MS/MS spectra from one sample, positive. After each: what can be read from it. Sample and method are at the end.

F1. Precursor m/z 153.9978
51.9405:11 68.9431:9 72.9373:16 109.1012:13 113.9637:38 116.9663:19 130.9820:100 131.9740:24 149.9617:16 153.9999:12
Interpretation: Likely inorganic or metal-containing ion. tR 0.9 min.

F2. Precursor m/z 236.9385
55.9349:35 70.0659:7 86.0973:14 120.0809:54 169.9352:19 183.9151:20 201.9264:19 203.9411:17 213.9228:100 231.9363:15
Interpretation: Likely inorganic or metal-containing ion. tR 0.9 min.

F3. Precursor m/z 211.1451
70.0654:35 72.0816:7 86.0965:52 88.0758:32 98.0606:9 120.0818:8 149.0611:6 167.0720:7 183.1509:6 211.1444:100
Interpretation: [M+H]+ of C11H18N2O2; a weak lead is Cyclo(proline-leucine), CC(C)CC1NC(=O)C2CCCN2C1=O or something close to it. Class: Carboxylic acids and derivatives. tR 0.9 min.
Chance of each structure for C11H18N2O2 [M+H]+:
Cyclo(proline-leucine), CC(C)CC1NC(=O)C2CCCN2C1=O (0.31)
CC(C)CC1C(=O)NC2CCCN2C1=O (0.04)
other (0.65)
Assigned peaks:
211.1444 precursor
120.0818 C8H10N+ (C3H9NO2 lost)
98.0606 C5H8NO+
88.0758 C4H10NO+
86.0965 C5H12N+
72.0816 C4H10N+
70.0654 C4H8N+

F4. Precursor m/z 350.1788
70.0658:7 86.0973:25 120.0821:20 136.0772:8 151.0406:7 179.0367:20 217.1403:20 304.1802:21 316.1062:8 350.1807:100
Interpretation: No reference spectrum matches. No confident formula. By mass alone: 86.0973 C5H12N+, 70.0658 C4H8N+. Often a marker: 86.0973 (leucine or isoleucine immonium), 70.0658 (proline immonium); isomers are possible. tR 0.9 min.

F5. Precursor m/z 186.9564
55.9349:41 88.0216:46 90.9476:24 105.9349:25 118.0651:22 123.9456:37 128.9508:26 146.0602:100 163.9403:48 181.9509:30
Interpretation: Probably not a sample metabolite as such: iron adduct ion, FeC4H5NO4+. tR 1.0 min.

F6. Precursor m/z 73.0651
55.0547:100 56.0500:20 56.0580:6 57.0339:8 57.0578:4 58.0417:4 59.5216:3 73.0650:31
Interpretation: Likely formula C4H8O ([M+H]+, ion C4H9O+). Class: Organooxygen compounds. tR 1.0 min.
Chance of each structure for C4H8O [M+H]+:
2-methylpropanal, CC(C)C=O (0.39)
Butanone, CCC(C)=O (0.11)
other (0.50)
Assigned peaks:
73.0650 precursor
57.0339 C3H5O+ (CH4 lost)
55.0547 C4H7+ (H2O lost)

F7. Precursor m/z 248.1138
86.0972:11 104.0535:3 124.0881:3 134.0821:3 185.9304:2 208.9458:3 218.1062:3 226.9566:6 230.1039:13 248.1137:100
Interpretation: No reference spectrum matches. No confident formula. Mass differences fit H2O to 230.1039. By mass alone: 134.0821 C5H12NO3+, 86.0972 C5H12N+. Often a marker: 86.0972 (leucine or isoleucine immonium); isomers are possible. tR 1.0 min.

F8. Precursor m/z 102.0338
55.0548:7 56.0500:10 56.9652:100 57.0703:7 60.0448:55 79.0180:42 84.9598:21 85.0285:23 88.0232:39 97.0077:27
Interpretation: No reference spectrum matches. No confident formula. tR 1.0 min.

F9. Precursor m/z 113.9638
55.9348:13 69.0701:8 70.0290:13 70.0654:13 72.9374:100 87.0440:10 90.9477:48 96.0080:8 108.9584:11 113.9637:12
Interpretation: Probably not a sample metabolite as such: iron adduct ion, FeC2H4NO+. tR 1.0 min.

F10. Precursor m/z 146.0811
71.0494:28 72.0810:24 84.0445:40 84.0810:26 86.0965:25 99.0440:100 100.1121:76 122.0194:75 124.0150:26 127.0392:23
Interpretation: Ion formula probably C6H12NO3+. This scan alone may not settle the call. tR 1.0 min.

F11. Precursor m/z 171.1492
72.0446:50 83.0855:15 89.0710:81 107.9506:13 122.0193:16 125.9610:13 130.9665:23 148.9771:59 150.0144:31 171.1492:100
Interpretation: Ion formula probably C9H19N2O+. This scan alone may not settle the call. tR 1.0 min.

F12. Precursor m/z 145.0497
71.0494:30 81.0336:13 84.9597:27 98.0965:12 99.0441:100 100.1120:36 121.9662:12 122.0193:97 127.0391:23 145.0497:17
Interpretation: Composition C6H9O4+; not identified further. Some main peaks are unassigned, so the spectrum may be mixed. tR 1.0 min.

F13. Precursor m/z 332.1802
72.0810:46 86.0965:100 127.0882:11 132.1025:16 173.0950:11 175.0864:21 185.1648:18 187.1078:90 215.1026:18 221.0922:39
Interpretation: [M+H]+ of C14H25N3O6; a weak lead is Asp-Val-Val, CC(C)C(NC(=O)C(NC(=O)C(N)CC(=O)O)C(C)C)C(=O)O or something close to it. Class: Polypeptides. tR 1.0 min.
Chance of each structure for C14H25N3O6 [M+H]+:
Asp-Val-Val, CC(C)C(NC(=O)C(NC(=O)C(N)CC(=O)O)C(C)C)C(=O)O (0.59)
other (0.41)
Assigned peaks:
221.0922 C11H13N2O3+
215.1026 C9H15N2O4+
187.1078 C8H15N2O3+
185.1648 C10H21N2O+
175.0864 C10H11N2O+
132.1025 C6H14NO2+
86.0965 C5H12N+
72.0810 C4H10N+

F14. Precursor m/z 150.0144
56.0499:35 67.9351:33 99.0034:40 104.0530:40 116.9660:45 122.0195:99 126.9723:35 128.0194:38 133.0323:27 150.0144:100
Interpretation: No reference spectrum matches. No confident formula. Mass differences fit CO to 122.0195. tR 1.0 min.

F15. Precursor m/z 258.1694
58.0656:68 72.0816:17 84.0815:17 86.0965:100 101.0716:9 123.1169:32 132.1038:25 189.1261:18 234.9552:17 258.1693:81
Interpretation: Ion formula probably C13H24NO4+. This spectrum alone may not be enough to confirm it. tR 1.0 min.
Chance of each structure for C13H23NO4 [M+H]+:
4-oxo-4-(2,2,6,6-tetramethylpiperidin-4-yl)oxybutanoic acid, CC1(C)CC(OC(=O)CCC(=O)O)CC(C)(C)N1 (0.28)
COC(=O)CC(=O)OC1CC(C)(C)NC(C)(C)C1 (0.05)
other (0.67)
Assigned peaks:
258.1693 precursor
123.1169 C9H15+
86.0965 C5H12N+
84.0815 C5H10N+
72.0816 C4H10N+
58.0656 C3H8N+

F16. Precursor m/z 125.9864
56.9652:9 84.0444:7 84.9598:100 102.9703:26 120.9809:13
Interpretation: Probably not a sample metabolite as such: calcium adduct ion, CaC3H4NO2+. tR 1.1 min.

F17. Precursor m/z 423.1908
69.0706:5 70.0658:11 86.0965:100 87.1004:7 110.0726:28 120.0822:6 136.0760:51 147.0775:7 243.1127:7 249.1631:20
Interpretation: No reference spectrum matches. No confident formula. By mass alone: 86.0965 C5H12N+, 70.0658 C4H8N+, 69.0706 C5H9+. Often a marker: 86.0965 (leucine or isoleucine immonium); isomers are possible. tR 1.1 min.

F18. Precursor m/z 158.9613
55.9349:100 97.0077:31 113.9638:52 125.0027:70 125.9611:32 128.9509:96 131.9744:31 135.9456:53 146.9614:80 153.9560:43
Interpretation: Likely inorganic or metal-containing ion. tR 1.1 min.

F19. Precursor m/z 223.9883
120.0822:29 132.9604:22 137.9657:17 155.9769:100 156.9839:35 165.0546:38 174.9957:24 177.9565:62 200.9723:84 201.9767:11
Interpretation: Likely inorganic or metal-containing ion. tR 1.1 min.

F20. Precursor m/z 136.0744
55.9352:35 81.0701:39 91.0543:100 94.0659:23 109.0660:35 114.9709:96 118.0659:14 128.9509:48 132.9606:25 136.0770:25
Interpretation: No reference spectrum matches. No confident formula. By mass alone: 94.0659 C6H8N+, 91.0543 C7H7+, 81.0701 C6H9+. Often a marker: 91.0543 (benzyl or tropylium); isomers are possible. tR 1.1 min.

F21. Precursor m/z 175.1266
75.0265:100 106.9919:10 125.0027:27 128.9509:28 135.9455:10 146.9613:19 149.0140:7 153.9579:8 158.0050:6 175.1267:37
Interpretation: Ion formula probably C8H19N2S+. tR 1.1 min.
Assigned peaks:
175.1267 precursor
75.0265 C3H7S+

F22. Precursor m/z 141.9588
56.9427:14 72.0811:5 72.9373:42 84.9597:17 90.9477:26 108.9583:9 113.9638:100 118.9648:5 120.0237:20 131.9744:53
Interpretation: Likely inorganic or metal-containing ion. tR 1.2 min.

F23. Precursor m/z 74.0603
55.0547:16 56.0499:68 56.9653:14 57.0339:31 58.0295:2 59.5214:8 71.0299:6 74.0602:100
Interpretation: Likely formula C3H7NO ([M+H]+, ion C3H8NO+). tR 1.2 min.
Chance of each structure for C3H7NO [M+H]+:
Aminoacetone, CC(=O)CN (0.27)
Propanamide, CCC(N)=O (0.04)
3-Aminopropanal, NCCC=O (0.03)
other (0.66)
Assigned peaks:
74.0602 precursor
57.0339 C3H5O+ (NH3 lost)
56.0499 C3H6N+ (H2O lost)

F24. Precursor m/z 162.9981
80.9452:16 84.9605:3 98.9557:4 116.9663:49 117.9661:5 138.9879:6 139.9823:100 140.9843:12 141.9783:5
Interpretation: Likely inorganic or metal-containing ion. tR 1.2 min.

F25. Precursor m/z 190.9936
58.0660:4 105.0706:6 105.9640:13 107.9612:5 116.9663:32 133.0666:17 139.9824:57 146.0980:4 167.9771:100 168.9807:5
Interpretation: Likely inorganic or metal-containing ion. tR 1.2 min.

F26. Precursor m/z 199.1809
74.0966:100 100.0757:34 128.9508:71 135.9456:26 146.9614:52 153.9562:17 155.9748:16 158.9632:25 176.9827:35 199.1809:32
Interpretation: Likely formula C11H22N2O ([M+H]+, ion C11H23N2O+). Some main peaks are unassigned, so the spectrum may be mixed. tR 1.2 min.

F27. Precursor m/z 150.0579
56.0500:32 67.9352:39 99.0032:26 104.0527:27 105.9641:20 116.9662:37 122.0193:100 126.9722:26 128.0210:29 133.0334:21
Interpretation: Composition C5H12NO2S+; not identified further. Some main peaks are unassigned, so the spectrum may be mixed. tR 1.2 min.

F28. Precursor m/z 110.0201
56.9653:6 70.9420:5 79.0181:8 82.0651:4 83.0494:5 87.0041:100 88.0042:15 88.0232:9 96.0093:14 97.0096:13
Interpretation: Probably not a sample metabolite as such: magnesium adduct ion, MgC2H4N3O+. This scan alone may not settle the call. tR 1.3 min.

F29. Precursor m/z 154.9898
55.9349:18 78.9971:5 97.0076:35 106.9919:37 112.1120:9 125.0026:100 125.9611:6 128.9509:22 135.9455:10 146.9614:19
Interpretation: Likely inorganic or metal-containing ion. This scan alone may not settle the call. tR 1.3 min.

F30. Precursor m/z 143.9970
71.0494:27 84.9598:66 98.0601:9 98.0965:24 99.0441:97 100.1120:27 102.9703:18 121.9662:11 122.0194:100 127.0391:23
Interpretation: Likely inorganic or metal-containing ion. This scan alone may not settle the call. tR 1.3 min.

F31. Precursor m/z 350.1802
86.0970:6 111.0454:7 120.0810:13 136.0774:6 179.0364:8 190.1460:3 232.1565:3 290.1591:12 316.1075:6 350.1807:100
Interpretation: Ion formula probably C15H28NO8+. This scan alone may not settle the call. tR 1.3 min.
Assigned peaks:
350.1807 precursor
290.1591 C13H24NO6+ (C2H4O2 lost)
120.0810 C8H10N+
86.0970 C5H12N+

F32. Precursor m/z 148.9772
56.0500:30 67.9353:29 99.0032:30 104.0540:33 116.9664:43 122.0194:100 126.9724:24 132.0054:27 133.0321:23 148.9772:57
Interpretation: Likely inorganic or metal-containing ion. tR 1.3 min.

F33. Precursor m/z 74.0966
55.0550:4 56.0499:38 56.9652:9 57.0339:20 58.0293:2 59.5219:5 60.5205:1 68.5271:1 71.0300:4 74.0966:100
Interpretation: Ion formula probably C4H12N+. tR 1.3 min.

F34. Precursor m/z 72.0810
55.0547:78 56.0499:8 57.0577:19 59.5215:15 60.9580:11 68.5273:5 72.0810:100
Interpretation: Likely formula C4H9N ([M+H]+, ion C4H10N+). tR 1.3 min.
Chance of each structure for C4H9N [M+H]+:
Pyrrolidine, C1CCNC1 (0.12)
2,3-dimethylaziridine, CC1NC1C (0.04)
2,2-dimethylaziridine, CC1(C)CN1 (0.04)
butan-2-imine, CCC(C)=N (0.03)
other (0.77)
Assigned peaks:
72.0810 precursor
56.0499 C3H6N+ (CH4 lost)
55.0547 C4H7+ (NH3 lost)

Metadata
Organism or sample type: Mus musculus
MS platform: Q-Exactive
Study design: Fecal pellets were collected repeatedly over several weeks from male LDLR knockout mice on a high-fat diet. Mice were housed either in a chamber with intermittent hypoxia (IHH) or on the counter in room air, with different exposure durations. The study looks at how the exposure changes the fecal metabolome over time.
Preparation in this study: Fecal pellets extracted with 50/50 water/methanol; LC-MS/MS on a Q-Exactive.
Cage: 9
Treatment: intermittent hypoxia (IHH)
Medium: high-fat diet
Extract: 50/50 water/methanol
Latitude and longitude as deposited: 32.84 N, 117.26 W
Genotype: LDLR knockout
Material: feces
Setting: In chamber
Dose: 4 weeks
Time: collection 7
Data set: Mouse Fecal Metabolites
